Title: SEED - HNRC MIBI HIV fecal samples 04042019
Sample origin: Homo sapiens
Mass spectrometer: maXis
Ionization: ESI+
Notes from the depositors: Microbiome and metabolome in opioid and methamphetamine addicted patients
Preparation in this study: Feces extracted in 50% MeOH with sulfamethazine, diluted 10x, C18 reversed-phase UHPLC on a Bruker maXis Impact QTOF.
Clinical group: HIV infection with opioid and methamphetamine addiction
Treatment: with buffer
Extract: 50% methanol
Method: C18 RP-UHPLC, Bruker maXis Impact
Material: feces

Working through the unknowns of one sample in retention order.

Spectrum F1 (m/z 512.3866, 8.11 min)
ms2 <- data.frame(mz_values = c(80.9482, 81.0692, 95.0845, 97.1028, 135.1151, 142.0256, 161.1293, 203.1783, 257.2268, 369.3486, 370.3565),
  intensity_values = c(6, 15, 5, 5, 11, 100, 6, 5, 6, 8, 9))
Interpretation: Ion C29H55NO4P+, likely [M+H]+ of C29H54NO4P; structure open.
Possible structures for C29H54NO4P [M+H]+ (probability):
- CC(C)CCCC(C)C1CCC2C3CCC4CC(OP(=O)(O)OCCN)CCC4(C)C3CCC12C (in silico) (16%)
- something else (84%)
Annotated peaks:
- 81.0692 = C6H9+
- 95.0845 = C7H11+
- 142.0256 = C2H9NO4P+
- 203.1783 = C15H23+

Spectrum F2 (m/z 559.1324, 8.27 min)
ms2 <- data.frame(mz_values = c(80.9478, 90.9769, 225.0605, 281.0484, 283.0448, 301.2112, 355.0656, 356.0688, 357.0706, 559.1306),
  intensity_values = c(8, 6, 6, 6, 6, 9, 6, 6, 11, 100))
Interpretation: Reads as siloxane background ion. This scan alone may not settle the call.

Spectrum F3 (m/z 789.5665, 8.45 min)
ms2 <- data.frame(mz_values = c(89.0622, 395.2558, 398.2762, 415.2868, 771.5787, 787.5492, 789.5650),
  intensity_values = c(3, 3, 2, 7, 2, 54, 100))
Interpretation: Ion formula probably C48H78NaO7+.

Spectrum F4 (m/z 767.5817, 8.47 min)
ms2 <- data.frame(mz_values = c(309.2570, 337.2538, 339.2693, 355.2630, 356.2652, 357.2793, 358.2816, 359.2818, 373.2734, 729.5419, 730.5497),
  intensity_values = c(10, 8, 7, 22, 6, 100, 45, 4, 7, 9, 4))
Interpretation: Ion formula C48H79O7+; adduct and structure open.

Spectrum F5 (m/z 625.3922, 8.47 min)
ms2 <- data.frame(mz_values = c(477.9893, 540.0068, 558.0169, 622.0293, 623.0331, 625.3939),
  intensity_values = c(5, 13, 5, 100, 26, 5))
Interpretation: Ion formula probably C34H57O10+. The call may need more than this one scan. Some main peaks are unassigned, so the spectrum may be mixed.

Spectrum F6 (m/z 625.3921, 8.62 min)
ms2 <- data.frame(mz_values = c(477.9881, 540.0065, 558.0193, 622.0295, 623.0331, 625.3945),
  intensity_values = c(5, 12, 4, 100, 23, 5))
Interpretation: Ion formula probably C34H57O10+. The call may need more than this one scan. Some main peaks are unassigned, so the spectrum may be mixed.

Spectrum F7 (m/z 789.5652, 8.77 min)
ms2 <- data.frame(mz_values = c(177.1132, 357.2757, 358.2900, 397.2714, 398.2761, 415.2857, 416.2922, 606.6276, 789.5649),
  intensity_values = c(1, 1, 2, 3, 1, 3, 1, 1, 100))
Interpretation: Ion formula probably C48H78NaO7+.

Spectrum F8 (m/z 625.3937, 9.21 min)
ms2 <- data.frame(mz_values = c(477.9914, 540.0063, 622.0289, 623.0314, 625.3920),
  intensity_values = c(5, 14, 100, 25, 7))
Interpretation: Ion formula probably C32H58NaO10+. This ion alone may not settle the call. Some main peaks are unassigned, so the spectrum may be mixed.

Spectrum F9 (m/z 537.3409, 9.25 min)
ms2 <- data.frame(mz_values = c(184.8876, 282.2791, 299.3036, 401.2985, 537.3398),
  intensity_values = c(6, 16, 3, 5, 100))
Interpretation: Ion formula probably C28H50NaO8+. This ion alone may not settle the call.

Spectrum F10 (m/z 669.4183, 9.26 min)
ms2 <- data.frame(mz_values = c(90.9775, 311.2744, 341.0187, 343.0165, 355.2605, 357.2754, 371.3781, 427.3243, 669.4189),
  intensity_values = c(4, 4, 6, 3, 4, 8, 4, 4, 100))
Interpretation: Ion formula probably C34H62NaO11+. This ion alone may not settle the call.

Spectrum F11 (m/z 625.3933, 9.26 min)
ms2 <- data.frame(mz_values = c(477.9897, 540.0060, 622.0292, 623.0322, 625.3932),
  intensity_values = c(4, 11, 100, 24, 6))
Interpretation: Ion formula probably C32H58NaO10+. This ion alone may not settle the call. Some main peaks are unassigned, so the spectrum may be mixed.

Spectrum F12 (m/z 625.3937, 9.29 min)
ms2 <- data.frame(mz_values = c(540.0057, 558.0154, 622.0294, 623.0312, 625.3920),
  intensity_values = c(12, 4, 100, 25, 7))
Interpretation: Ion formula probably C32H58NaO10+. This ion alone may not settle the call. Some main peaks are unassigned, so the spectrum may be mixed.

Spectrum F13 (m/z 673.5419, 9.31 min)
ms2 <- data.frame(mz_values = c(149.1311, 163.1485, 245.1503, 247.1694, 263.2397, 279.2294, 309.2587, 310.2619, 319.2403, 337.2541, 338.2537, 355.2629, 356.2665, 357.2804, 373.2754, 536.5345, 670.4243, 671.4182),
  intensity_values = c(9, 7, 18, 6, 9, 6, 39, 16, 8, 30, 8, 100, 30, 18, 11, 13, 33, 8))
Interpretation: Ion formula C42H73O6+; adduct and structure open. This scan alone may not settle the call.

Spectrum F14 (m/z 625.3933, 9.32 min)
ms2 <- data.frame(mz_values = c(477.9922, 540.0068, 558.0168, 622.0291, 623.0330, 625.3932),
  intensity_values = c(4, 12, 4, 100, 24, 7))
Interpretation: Ion formula C32H58NaO10+; adduct and structure open. This ion alone may not settle the call. Some main peaks are unassigned, so the spectrum may be mixed.

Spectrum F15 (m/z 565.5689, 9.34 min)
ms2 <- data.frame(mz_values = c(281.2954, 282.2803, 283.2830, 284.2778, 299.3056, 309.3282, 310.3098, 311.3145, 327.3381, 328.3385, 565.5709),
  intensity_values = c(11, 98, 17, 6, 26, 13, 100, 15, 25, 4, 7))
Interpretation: Ion formula probably C36H73N2O2+. The call may need more than this one scan.

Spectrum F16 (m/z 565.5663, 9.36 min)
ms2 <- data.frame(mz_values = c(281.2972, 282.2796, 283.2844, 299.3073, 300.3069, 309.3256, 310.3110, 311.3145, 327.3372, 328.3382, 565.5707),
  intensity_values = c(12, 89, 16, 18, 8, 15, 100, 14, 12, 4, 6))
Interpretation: Ion formula C36H73N2O2+; adduct and structure open.

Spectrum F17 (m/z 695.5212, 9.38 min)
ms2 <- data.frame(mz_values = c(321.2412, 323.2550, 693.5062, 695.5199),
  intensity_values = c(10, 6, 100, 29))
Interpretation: Ion formula probably C42H72NaO6+.

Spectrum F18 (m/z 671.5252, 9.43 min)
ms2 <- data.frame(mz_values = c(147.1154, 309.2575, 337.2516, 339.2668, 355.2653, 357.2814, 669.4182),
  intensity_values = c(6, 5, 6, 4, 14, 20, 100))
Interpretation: Ion formula C42H71O6+; adduct and structure open. This scan alone may not settle the call. Some main peaks are unassigned, so the spectrum may be mixed.

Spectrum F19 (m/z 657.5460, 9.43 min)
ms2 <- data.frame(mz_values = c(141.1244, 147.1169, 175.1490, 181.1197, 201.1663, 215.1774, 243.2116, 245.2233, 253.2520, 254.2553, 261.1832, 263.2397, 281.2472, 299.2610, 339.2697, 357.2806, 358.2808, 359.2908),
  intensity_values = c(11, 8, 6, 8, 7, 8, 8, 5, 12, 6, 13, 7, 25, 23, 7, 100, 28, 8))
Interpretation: Ion formula probably C42H73O5+. This scan alone may not settle the call.

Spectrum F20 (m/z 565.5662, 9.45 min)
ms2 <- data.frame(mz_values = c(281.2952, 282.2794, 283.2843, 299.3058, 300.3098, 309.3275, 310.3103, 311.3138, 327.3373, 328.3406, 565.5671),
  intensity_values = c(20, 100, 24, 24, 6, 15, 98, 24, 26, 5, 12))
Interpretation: Likely N-[2-(hexadecanoylamino)ethyl]octadecanamide, CCCCCCCCCCCCCCCCCC(=O)NCCNC(=O)CCCCCCCCCCCCCCC or a close isomer (C36H72N2O2, [M+H]+). Class: Fatty Acyls.
Possible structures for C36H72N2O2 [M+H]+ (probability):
- N-[2-(hexadecanoylamino)ethyl]octadecanamide, CCCCCCCCCCCCCCCCCC(=O)NCCNC(=O)CCCCCCCCCCCCCCC (73%)
- something else (27%)
Annotated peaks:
- 281.2952 = C18H37N2+
- 282.2794 = C18H36NO+
- 299.3058 = C18H39N2O+
- 310.3103 = C20H40NO+
- 327.3373 = C20H43N2O+
- 565.5671 = precursor

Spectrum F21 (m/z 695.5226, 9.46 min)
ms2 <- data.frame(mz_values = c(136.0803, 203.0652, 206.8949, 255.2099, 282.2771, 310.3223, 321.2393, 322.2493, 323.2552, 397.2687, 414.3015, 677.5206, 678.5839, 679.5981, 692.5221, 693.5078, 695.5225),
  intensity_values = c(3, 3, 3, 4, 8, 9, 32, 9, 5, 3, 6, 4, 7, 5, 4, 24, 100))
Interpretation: Ion formula probably C42H72NaO6+.
Annotated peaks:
- 255.2099 = C19H27+
- 321.2393 = C18H34NaO3+
- 322.2493 = C20H34O3+•
- 323.2552 = C18H36NaO3+
- 397.2687 = C24H38NaO3+
- 695.5225 = precursor

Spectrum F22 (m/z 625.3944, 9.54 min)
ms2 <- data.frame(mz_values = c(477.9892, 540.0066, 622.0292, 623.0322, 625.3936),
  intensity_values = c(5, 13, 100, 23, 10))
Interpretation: Ion formula probably C32H58NaO10+. This ion alone may not settle the call. Some main peaks are unassigned, so the spectrum may be mixed.

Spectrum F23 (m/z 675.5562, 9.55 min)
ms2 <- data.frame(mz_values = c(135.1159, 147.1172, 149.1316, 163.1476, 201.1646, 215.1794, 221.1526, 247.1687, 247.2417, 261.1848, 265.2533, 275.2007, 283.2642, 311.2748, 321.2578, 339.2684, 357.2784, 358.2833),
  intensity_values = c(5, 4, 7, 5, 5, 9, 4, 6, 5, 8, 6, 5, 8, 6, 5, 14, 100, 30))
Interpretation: Ion C42H75O6+, likely [M+H]+ of C42H74O6; structure open.
Possible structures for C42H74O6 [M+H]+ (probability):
- CCCCCCC(O)CCCCCCCCCCC(=O)OC1CCC2(C)C(CCC3C2CC(O)C2(C)C(C(C)CCC(=O)O)CCC32)C1 (in silico) (8%)
- CCCCCCC(O)CCCCCCCCCCC(=O)OC1CCC2(C)C(C1)CC(O)C1C2CCC2(C)C(C(C)CCC(=O)O)CCC12 (in silico) (6%)
- something else (86%)
Annotated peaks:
- 135.1159 = C10H15+
- 147.1172 = C11H15+
- 149.1316 = C11H17+
- 163.1476 = C12H19+
- 215.1794 = C16H23+
- 221.1526 = C14H21O2+
- 247.1687 = C16H23O2+
- 247.2417 = C18H31+
- 261.1848 = C17H25O2+
- 275.2007 = C18H27O2+
- 321.2578 = C24H33+
- 339.2684 = C24H35O+
- 357.2784 = C24H37O2+

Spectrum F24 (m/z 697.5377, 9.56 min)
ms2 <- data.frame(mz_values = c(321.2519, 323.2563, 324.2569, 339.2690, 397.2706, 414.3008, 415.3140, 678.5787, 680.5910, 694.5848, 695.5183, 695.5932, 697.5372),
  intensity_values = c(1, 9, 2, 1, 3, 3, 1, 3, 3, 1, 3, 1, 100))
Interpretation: Ion formula probably C42H74NaO6+. This scan alone may not settle the call.

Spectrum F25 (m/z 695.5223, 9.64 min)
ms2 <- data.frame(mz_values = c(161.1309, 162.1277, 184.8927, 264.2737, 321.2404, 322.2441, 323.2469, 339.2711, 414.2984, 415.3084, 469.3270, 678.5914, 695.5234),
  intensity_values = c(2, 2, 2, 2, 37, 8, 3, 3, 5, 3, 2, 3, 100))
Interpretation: Likely CCCCCCCCC=CCCCCCCCC(=O)OC1CCC2(C)C(C1)CC(O)C1C2CC(O)C2(C)C(C(C)CCC(=O)O)CCC12 or a close isomer (C42H72O6, [M+Na]+). This ion alone may not settle the call.
Annotated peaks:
- 469.3270 = C28H46NaO4+
- 695.5234 = precursor
